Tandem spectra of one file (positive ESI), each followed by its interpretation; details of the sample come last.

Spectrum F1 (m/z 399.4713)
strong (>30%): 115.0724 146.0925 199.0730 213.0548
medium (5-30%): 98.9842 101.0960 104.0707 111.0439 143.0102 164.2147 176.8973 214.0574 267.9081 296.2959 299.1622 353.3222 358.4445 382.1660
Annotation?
Fragments with one fitting formula: 146.0925 C5H12N3O2+, 111.0439 C6H7O2+, 104.0707 C4H10NO2+, 101.0960 C6H13O+. Formula: undetermined. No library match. Eluted at 664 s.

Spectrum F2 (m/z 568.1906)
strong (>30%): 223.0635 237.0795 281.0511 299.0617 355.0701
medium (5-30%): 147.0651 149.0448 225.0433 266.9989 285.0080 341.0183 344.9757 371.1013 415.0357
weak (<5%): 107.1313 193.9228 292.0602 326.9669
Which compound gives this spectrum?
Fragments with one fitting formula: 149.0448 C5H9O5+, 147.0651 C6H11O4+. Formula: undetermined. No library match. Eluted at 667 s.

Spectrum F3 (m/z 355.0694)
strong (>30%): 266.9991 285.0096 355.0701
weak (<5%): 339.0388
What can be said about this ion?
Likely siloxane background ion. Estimated probability 0.95. Eluted at 672 s.

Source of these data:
Acquired on: LTQ Velos ETD
Run type: pooled QC
Method: lipidomics LC-MS/MS positive mode
Project: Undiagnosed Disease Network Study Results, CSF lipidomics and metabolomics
